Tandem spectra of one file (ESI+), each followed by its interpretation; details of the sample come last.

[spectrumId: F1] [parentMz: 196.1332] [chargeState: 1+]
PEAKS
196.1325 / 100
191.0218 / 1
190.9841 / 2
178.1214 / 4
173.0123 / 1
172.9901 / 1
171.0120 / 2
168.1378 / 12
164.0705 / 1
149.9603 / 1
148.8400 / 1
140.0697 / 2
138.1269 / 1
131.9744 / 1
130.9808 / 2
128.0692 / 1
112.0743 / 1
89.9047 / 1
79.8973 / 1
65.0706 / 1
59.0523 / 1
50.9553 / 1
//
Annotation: Ion formula probably C11H18NO2+. Confidence 0.64. Elutes at 1.1 min.
Possible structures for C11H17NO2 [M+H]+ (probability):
- 4-butyl-4-methyl-2-prop-1-en-2-yl-1,3-oxazol-5-one, C=C(C)C1=NC(C)(CCCC)C(=O)O1 10%
- 4-pentyl-2-prop-1-en-2-yl-4H-1,3-oxazol-5-one, C=C(C)C1=NC(CCCCC)C(=O)O1 3%
- other 87%
Assigned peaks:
- m/z 112.0743 C6H10NO+ (loss of C5H8O)
- m/z 128.0692 C6H10NO2+ (loss of C5H8)
- m/z 138.1269 C9H16N+ (loss of C2H2O2)
- m/z 140.0697 C7H10NO2+ (loss of C4H8)
- m/z 168.1378 C10H18NO+ (loss of CO)
- m/z 178.1214 C11H16NO+ (loss of H2O)
- m/z 196.1325 C11H18NO2+ (precursor)

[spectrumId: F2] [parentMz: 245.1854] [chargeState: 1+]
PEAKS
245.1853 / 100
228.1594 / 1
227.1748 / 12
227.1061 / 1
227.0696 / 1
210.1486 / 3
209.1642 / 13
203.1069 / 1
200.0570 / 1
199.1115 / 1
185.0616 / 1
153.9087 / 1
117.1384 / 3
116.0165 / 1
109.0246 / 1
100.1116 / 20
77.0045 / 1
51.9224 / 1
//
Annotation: Likely formula C12H24N2O3 ([M+H]+, ion C12H25N2O3+). Confidence 0.86. Elutes at 1.5 min.
Possible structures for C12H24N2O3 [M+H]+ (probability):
- 6-(6-aminohexylamino)-6-oxohexanoic acid, NCCCCCCNC(=O)CCCCC(=O)O (in silico) 19%
- other 81%
Assigned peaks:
- m/z 100.1116 C6H14N+ (loss of C6H11NO3)
- m/z 117.1384 C6H17N2+ (loss of C6H8O3)
- m/z 209.1642 C12H21N2O+ (loss of 2 H2O)
- m/z 210.1486 C12H20NO2+ (loss of H2O + NH3)
- m/z 227.1748 C12H23N2O2+ (loss of H2O)
- m/z 228.1594 C12H22NO3+ (loss of NH3)
- m/z 245.1853 C12H25N2O3+ (precursor)

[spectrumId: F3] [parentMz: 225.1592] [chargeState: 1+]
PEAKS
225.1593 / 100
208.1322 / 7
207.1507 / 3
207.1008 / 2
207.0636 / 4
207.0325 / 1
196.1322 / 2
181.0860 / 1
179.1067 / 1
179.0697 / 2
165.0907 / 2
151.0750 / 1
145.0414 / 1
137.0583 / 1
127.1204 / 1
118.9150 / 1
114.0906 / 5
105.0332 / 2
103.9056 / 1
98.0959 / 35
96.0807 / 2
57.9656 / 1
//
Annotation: Likely formula C12H20N2O2 ([M+H]+, ion C12H21N2O2+). Confidence 0.85. Elutes at 1.7 min.
Assigned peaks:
- m/z 96.0807 C6H10N+ (loss of C6H11NO2)
- m/z 98.0959 C6H12N+ (loss of C6H9NO2)
- m/z 105.0332 C7H5O+ (loss of C5H16N2O)
- m/z 114.0906 C6H12NO+ (loss of C6H9NO)
- m/z 151.0750 C9H11O2+ (loss of C3H10N2)
- m/z 165.0907 C10H13O2+ (loss of C2H8N2)
- m/z 179.1067 C11H15O2+ (loss of CH6N2)
- m/z 196.1322 C11H18NO2+ (loss of CH3N)
- m/z 208.1322 C12H18NO2+ (loss of NH3)
- m/z 225.1593 C12H21N2O2+ (precursor)

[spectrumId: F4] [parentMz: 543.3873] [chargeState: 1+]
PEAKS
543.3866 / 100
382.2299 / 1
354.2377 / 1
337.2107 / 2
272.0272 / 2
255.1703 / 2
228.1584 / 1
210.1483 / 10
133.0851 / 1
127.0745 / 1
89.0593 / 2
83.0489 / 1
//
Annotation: Likely formula C29H52N4O4 ([M+Na]+, ion C29H52N4NaO4+). Another ion of the same compound would help confirm this. Confidence 0.76. Elutes at 6.3 min.
Assigned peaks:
- m/z 83.0489 C5H7O+
- m/z 127.0745 C7H11O2+
- m/z 210.1483 C12H20NO2+
- m/z 228.1584 C12H22NO3+
- m/z 337.2107 C18H29N2O4+
- m/z 354.2377 C18H32N3O4+ (loss of C11H20NNa)
- m/z 543.3866 C29H52N4NaO4+ (precursor)

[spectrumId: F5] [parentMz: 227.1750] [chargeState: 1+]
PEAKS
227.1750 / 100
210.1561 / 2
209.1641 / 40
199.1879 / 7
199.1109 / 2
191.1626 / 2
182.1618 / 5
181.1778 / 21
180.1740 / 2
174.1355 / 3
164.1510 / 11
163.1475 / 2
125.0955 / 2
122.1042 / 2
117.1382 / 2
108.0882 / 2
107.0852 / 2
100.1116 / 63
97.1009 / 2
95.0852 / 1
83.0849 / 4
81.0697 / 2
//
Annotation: Ion formula probably C12H23N2O2+. Confidence 0.64. Elutes at 6.4 min.
Possible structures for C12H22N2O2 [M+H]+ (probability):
- 1,8-diazacyclotetradecane-2,7-dione, O=C1CCCCC(=O)NCCCCCCN1 41%
- other 59%
Assigned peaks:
- m/z 83.0849 C6H11+ (loss of C6H12N2O2)
- m/z 100.1116 C6H14N+ (loss of C6H9NO2)
- m/z 209.1641 C12H21N2O+ (loss of H2O)
- m/z 227.1750 C12H23N2O2+ (precursor)

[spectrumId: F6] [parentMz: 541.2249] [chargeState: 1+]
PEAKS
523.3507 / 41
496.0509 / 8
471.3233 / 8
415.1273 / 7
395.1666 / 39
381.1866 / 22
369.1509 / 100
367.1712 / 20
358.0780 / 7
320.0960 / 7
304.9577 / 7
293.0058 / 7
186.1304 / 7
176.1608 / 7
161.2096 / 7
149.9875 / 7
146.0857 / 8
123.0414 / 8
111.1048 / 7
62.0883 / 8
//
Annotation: Likely formula C24H38O12 ([M+Na]+, ion C24H38NaO12+). Likely class: Carboxylic acids and derivatives. This scan alone may not settle the call. Confidence 0.92. Elutes at 7.0 min.
Possible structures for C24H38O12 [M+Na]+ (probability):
- O=C(O)CCCCC(=O)OCCOC(=O)CCCCCCC(=O)OCCOC(=O)CCCCC(=O)O (in silico) 14%
- other 86%
Assigned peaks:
- m/z 123.0414 C5H8NaO2+
- m/z 367.1712 C17H28NaO7+ (loss of C7H10O5)
- m/z 369.1509 C16H26NaO8+ (loss of C8H12O4)
- m/z 381.1866 C18H30NaO7+ (loss of C6H8O5)
- m/z 395.1666 C18H28NaO8+ (loss of C6H10O4)

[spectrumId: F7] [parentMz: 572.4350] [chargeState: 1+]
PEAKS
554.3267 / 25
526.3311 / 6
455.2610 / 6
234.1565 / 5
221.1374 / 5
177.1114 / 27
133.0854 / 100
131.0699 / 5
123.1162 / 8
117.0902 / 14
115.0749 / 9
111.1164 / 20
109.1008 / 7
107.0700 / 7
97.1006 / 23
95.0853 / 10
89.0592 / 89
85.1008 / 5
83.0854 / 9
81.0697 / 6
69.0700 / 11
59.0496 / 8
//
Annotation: Likely formula C28H58O10 ([M+NH4]+, ion C28H62NO10+). Confidence 0.94. Elutes at 8.2 min.
Possible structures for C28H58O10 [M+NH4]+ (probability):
- CCCCCCCCCCC(O)COCCOCCOCCOCCOCCOCCOCCOCCO 19%
- OCCCCCCCCCCCCOCCOCCOCCOCCOCCOCCOCCOCCO (in silico) 11%
- other 70%
Assigned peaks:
- m/z 59.0496 C3H7O+
- m/z 69.0700 C5H9+
- m/z 81.0697 C6H9+
- m/z 83.0854 C6H11+
- m/z 85.1008 C6H13+
- m/z 89.0592 C4H9O2+
- m/z 95.0853 C7H11+
- m/z 97.1006 C7H13+
- m/z 107.0700 C4H11O3+
- m/z 109.1008 C8H13+
- m/z 111.1164 C8H15+
- m/z 115.0749 C6H11O2+
- m/z 117.0902 C6H13O2+
- m/z 123.1162 C9H15+
- m/z 131.0699 C6H11O3+
- m/z 133.0854 C6H13O3+
- m/z 177.1114 C8H17O4+
- m/z 221.1374 C10H21O5+

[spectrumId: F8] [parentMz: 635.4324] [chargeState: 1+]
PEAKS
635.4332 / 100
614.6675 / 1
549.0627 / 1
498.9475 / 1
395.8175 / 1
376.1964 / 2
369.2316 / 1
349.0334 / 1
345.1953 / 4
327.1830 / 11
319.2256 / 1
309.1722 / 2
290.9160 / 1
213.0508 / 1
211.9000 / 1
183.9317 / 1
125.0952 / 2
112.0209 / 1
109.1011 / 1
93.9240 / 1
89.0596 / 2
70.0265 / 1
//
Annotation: Composition C31H64NaO11+; not identified further. Another ion of the same compound would help confirm this. Elutes at 9.7 min.

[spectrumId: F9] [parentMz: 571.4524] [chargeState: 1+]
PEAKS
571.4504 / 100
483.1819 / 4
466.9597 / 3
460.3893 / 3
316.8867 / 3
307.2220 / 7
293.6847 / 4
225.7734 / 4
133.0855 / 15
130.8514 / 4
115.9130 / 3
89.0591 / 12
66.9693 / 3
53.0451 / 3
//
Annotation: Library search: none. Formula: undetermined. Small ions: 133.0855 C6H13O3+, 89.0591 C4H9O2+. Elutes at 12.1 min.

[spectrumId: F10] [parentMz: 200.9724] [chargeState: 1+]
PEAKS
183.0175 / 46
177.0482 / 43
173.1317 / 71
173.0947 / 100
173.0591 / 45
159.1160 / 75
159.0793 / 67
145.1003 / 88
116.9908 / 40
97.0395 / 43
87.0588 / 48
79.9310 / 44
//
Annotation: Reads as inorganic or metal-containing ion. This scan alone may not settle the call. Confidence 0.71. Elutes at 15.1 min.

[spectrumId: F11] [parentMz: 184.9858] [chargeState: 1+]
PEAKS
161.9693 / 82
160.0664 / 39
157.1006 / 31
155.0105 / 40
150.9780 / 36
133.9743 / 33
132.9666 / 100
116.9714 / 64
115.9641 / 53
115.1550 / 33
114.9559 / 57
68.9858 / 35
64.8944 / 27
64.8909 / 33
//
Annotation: Reads as inorganic or metal-containing ion. Confidence 0.80. Elutes at 15.8 min.

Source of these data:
Source given for the study: environmental samples
Acquired on: LTQ Orbitrap Elite
Preparation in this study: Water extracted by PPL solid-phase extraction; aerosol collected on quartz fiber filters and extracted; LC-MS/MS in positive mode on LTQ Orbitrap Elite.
This injection: latitude and longitude as deposited: 32.54 N, 117.12 W; setting: coastal air; site: Border Field; method: LC-MS/MS positive mode, LTQ Orbitrap Elite; material: aerosol
Study: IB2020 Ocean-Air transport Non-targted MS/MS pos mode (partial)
